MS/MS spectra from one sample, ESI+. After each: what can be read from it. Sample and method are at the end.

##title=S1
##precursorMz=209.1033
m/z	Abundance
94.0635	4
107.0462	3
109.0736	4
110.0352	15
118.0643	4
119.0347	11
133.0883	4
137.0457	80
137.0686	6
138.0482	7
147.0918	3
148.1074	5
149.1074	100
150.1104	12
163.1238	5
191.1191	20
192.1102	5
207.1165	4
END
Likely formula C9H12N4O2 ([M+H]+, ion C9H13N4O2+). tR 0.6 min.

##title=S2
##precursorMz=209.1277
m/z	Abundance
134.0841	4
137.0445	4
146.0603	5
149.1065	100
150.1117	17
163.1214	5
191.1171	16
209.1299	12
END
The ion is C11H17N2O2+. This scan alone may not settle the call. (p = 0.96). tR 0.7 min.
Peaks:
- 146.0603: C9H8NO+ loss of C2H9NO
- 149.1065: C9H13N2+ loss of C2H4O2
- 191.1171: C11H15N2O+ loss of H2O
- 209.1299: precursor

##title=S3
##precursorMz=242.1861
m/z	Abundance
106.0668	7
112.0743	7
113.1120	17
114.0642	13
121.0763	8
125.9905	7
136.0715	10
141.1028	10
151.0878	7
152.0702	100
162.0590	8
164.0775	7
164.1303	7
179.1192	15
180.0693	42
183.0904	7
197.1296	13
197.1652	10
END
The ion is C12H24N3O2+. This scan alone may not settle the call. Some main peaks are unassigned, so the spectrum may be mixed. tR 0.7 min.

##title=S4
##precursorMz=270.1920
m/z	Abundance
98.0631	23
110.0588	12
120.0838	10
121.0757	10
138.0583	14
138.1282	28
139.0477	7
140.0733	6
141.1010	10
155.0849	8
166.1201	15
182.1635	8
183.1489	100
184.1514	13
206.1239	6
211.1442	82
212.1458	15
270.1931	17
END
Tentatively cyclo(L-Leu-Arg), CC(C)CC1NC(=O)C(CCCNC(=N)N)NC1=O or a related isomer (C12H23N5O2, [M+H]+). (p = 0.58). tR 0.8 min.
Possible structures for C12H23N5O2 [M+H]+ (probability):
- cyclo(L-Leu-Arg), CC(C)CC1NC(=O)C(CCCNC(=N)N)NC1=O 58%
- CCC(C)C1NC(=O)C(CCCNC(=N)N)NC1=O (in silico) 5%
- none of these 37%
Peaks:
- 121.0757: C7H9N2+ loss of C5H15N3O2
- 138.1282: C9H16N+ loss of C3H8N4O2
- 141.1010: C7H13N2O+ loss of C5H11N3O
- 166.1201: C8H14N4+•
- 183.1489: C10H19N2O+ loss of C2H5N3O
- 211.1442: C11H19N2O2+ loss of CH5N3
- 270.1931: precursor

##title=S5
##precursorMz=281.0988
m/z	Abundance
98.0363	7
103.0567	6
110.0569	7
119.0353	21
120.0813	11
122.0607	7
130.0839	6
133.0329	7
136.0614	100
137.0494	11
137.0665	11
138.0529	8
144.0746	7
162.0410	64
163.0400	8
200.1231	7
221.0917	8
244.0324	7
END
Likely formula C10H12N6O4 ([M+H]+, ion C10H13N6O4+). (p = 0.82). tR 0.9 min.
Possible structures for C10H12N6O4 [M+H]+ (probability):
- 3-hydroxy-2-(7H-purin-6-ylcarbamoylamino)butanoic acid, CC(O)C(NC(=O)Nc1ncnc2nc[nH]c12)C(=O)O 23%
- 5-(6-aminopurin-9-yl)-3,4-dihydroxyoxolane-2-carboxamide, NC(=O)C1OC(n2cnc3c(N)ncnc32)C(O)C1O 6%
- none of these 71%
Peaks:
- 119.0353: C5H3N4+ loss of C5H10N2O4
- 122.0607: C7H8NO+ loss of C3H5N5O3
- 136.0614: C5H6N5+ loss of C5H7NO4
- 162.0410: C6H4N5O+ loss of C4H9NO3

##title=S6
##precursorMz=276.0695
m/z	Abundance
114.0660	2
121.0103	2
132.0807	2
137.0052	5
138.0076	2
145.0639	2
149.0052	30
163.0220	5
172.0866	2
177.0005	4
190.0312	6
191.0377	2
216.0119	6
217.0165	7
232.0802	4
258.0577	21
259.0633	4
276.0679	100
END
Likely formula C14H13NO3S ([M+H]+, ion C14H14NO3S+). (p = 0.78). tR 1.1 min.
Peaks:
- 121.0103: C7H5S+ loss of C7H9NO3
- 132.0807: C9H10N+ loss of C5H4O3S
- 137.0052: C7H5OS+ loss of C7H9NO2
- 145.0639: C10H9O+ loss of C4H5NO2S
- 149.0052: C8H5OS+ loss of C6H9NO2
- 177.0005: C9H5O2S+ loss of C5H9NO
- 190.0312: C10H8NOS+ loss of C4H6O2
- 216.0119: C11H6NO2S+ loss of C3H8O
- 258.0577: C14H12NO2S+ loss of H2O
- 276.0679: precursor

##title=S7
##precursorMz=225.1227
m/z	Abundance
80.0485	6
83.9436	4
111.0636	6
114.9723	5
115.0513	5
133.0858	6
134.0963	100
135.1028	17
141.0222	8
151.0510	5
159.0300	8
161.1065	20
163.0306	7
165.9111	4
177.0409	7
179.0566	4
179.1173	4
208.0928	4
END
Likely formula C11H16N2O3 ([M+H]+, ion C11H17N2O3+). This scan alone may not settle the call. (p = 0.71). tR 1.1 min.
Peaks:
- 80.0485: C5H6N+ loss of C6H11NO3
- 134.0963: C9H12N+ loss of C2H5NO3
- 161.1065: C10H13N2+ loss of CH2O2 + H2O
- 179.1173: C10H15N2O+ loss of CH2O2

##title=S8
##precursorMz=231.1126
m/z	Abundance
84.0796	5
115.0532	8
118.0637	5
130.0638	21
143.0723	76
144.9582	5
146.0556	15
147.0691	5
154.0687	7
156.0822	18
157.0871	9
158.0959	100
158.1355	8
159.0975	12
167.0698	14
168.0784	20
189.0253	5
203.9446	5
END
Likely Tetrahydroharman-3-carboxylic acid, CC1NC(C(=O)O)Cc2c1[nH]c1ccccc21 (C13H14N2O2, [M+H]+). This scan alone may not settle the call. (p = 0.80). tR 1.6 min.
Possible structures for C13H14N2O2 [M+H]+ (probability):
- Tetrahydroharman-3-carboxylic acid, CC1NC(C(=O)O)Cc2c1[nH]c1ccccc21 80%
- none of these 20%
Peaks:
- 84.0796: C5H10N+ loss of C8H5NO2
- 115.0532: C9H7+ loss of C4H8N2O2
- 143.0723: C10H9N+•
- 158.0959: C11H12N+ loss of C2H3NO2

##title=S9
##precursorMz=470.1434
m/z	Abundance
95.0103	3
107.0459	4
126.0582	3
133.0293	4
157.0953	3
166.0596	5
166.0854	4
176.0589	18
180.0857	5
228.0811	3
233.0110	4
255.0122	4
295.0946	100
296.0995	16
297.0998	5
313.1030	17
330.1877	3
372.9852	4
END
Ion formula probably C20H20N7O7+. This scan alone may not settle the call. (p = 0.86). tR 1.7 min.
Possible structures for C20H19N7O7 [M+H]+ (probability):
- N=c1nc(O)c2nc(CN(C=O)c3ccc(C(=O)NC(CCC(=O)O)C(=O)O)cc3)cnc2[nH]1 30%
- CC(=O)N(C(=O)c1ccc(NCc2cnc3nc(N)[nH]c(=O)c3n2)cc1)C(CC(=O)O)C(=O)O 6%
- Nc1nc2ncc(CNc3ccc(C(=O)NC(CCC(=O)OC=O)C(=O)O)cc3)nc2c(=O)[nH]1 5%
- Nc1nc2ncc(CNc3ccc(C(=O)N(C=O)C(CCC(=O)O)C(=O)O)cc3)nc2c(=O)[nH]1 5%
- none of these 54%

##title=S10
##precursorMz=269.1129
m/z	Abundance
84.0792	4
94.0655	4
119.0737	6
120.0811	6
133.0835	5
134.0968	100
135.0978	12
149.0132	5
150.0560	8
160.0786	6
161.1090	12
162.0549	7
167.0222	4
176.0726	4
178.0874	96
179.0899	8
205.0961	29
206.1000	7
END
The ion is C12H17N2O5+. This scan alone may not settle the call. (p = 0.95). tR 1.7 min.
Peaks:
- 120.0811: C8H10N+ loss of C4H7NO5
- 134.0968: C9H12N+ loss of C3H5NO5
- 162.0549: C9H8NO2+ loss of C3H9NO3
- 205.0961: C11H13N2O2+ loss of CH2O2 + H2O

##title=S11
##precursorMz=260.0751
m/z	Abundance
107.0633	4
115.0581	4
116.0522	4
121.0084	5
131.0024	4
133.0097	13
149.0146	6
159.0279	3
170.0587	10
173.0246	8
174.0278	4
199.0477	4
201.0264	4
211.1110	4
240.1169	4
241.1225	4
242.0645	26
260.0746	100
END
Ion formula probably C14H14NO2S+. This scan alone may not settle the call. tR 1.8 min.

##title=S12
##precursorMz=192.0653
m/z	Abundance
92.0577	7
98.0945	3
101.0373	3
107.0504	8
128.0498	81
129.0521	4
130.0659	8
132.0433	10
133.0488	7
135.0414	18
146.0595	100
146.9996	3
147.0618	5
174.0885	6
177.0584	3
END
Tentatively (2-oxo-2,3-dihydro-1H-indol-3-yl)acetic acid, O=C(O)CC1C(O)=Nc2ccccc21 (C10H9NO3, [M+H]+). This scan alone may not settle the call. (p = 0.59). tR 2.3 min.
Possible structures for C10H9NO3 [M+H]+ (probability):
- (2-oxo-2,3-dihydro-1H-indol-3-yl)acetic acid, O=C(O)CC1C(O)=Nc2ccccc21 59%
- 3-(2-hydroxyacetyl)-1,3-dihydroindol-2-one, O=C(CO)C1C(=O)Nc2ccccc21 8%
- none of these 33%
Peaks:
- 128.0498: C9H6N+ loss of CH2O2 + H2O
- 132.0433: C8H6NO+ loss of C2H4O2
- 146.0595: C9H8NO+ loss of CH2O2

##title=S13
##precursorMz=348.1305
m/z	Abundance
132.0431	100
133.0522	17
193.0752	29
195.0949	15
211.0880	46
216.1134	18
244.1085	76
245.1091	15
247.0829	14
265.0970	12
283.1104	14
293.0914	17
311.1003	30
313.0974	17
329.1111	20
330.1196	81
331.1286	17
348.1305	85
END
Neutral losses: H2O to 330.1196. No confident formula. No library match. tR 2.4 min.

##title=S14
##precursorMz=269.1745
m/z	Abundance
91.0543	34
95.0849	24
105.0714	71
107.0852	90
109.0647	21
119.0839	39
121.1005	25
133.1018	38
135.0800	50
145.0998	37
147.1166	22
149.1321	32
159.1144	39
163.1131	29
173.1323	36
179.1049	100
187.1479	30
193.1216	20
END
The ion is C15H25O4+. tR 2.5 min.

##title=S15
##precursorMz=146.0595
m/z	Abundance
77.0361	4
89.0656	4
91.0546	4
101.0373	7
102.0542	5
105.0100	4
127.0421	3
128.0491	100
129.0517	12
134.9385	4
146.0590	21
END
The ion is C9H8NO+. This scan alone may not settle the call. (p = 0.98). tR 2.8 min.
Peaks:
- 101.0373: C8H5+ loss of CH3NO
- 128.0491: C9H6N+ loss of H2O
- 146.0590: precursor

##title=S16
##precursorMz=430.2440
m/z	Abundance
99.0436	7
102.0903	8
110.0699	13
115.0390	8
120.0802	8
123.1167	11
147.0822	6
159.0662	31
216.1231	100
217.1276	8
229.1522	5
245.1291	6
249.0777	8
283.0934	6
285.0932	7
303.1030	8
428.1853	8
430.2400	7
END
Ion formula probably C21H36NO8+. This scan alone may not settle the call. (p = 0.76). tR 3.4 min.
Peaks:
- 99.0436: C5H7O2+
- 102.0903: C5H12NO+
- 115.0390: C5H7O3+
- 120.0802: C8H10N+
- 123.1167: C9H15+
- 216.1231: C10H18NO4+
- 430.2400: precursor

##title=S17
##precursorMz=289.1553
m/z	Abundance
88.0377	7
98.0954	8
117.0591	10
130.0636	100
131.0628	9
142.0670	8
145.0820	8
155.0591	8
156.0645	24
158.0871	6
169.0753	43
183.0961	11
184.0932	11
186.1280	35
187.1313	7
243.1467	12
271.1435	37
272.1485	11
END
Ion formula probably C16H21N2O3+. tR 3.4 min.

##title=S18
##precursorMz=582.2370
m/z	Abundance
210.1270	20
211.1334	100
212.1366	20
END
Formula candidates: C22H41NNaO15+ 0.15. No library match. tR 3.8 min.

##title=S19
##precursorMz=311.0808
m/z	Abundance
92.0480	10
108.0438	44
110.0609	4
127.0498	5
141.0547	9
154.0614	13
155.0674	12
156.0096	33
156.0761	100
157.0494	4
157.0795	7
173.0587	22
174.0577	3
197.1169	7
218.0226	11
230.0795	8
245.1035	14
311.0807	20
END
Likely Sulfadimethoxine, COc1cc(NS(=O)(=O)c2ccc(N)cc2)nc(OC)n1 (C12H14N4O4S, [M+H]+). Class: Benzene and substituted derivatives. (p = 0.77). tR 3.8 min.
Possible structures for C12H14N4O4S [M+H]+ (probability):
- Sulfadimethoxine, COc1cc(NS(=O)(=O)c2ccc(N)cc2)nc(OC)n1 77%
- sulphamoprine, COc1cc(OC)nc(NS(=O)(=O)c2ccc(N)cc2)n1 9%
- Sulfadoxine, COc1ncnc(NS(=O)(=O)c2ccc(N)cc2)c1OC 5%
- none of these 9%
Peaks:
- 108.0438: C6H6NO+
- 127.0498: C5H7N2O2+ loss of C7H8N2O2S
- 141.0547: C7H9O3+ loss of C5H6N4OS
- 154.0614: C6H8N3O2+ from *Nc1cc(OC)nc(OC)n1
- 156.0096: C4H4N4OS+•
- 156.0761: C6H10N3O2+ from *Nc1cc(OC)nc(OC)n1
- 218.0226: C6H8N3O4S+ from *S(=O)(=O)Nc1cc(OC)nc(OC)n1
- 245.1035: C12H13N4O2+ loss of H2O2S
- 311.0807: precursor

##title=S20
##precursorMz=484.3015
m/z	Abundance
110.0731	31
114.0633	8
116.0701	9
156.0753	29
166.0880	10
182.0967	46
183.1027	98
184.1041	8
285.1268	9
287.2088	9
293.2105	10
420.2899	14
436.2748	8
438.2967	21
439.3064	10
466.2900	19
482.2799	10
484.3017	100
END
Neutral losses: H2O to 466.2900, CH2O2 to 438.2967. Small ions: 116.0701 C5H10NO2+. No confident formula. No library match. tR 3.8 min.

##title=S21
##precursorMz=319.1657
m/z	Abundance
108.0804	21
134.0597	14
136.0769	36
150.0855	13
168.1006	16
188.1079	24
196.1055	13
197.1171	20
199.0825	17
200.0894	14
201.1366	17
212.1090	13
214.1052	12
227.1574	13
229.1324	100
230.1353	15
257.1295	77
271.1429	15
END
Ion formula probably C17H23N2O4+. This scan alone may not settle the call. tR 3.9 min.

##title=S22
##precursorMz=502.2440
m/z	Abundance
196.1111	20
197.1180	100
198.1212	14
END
Ion formula probably C27H36NO8+. This scan alone may not settle the call. tR 4.0 min.

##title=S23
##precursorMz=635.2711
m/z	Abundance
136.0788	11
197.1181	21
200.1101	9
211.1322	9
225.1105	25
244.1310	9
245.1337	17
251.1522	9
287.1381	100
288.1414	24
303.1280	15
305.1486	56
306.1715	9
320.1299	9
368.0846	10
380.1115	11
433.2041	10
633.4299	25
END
Likely formula C33H38N4O9 ([M+H]+, ion C33H39N4O9+). This scan alone may not settle the call. (p = 0.71). tR 4.0 min.
Peaks:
- 211.1322: C12H19O3+
- 287.1381: C16H19N2O3+
- 303.1280: C11H19N4O6+
- 305.1486: C16H21N2O4+
- 380.1115: C21H18NO6+

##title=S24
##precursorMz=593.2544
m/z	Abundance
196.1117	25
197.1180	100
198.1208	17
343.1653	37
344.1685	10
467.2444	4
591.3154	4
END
Ion formula probably C25H41N2O14+. This ion alone may not settle the call. tR 4.1 min.

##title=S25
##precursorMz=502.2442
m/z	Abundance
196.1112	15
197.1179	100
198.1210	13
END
Ion formula probably C27H36NO8+. This scan alone may not settle the call. tR 4.1 min.

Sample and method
Source: Mus musculus
MS platform: impact
Study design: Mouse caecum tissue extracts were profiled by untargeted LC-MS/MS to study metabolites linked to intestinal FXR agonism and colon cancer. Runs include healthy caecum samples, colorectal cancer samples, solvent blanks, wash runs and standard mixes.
Extract: methanol-water (1:1)
Method: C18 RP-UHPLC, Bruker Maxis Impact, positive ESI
Material: caecum tissue
Health: healthy
Dataset: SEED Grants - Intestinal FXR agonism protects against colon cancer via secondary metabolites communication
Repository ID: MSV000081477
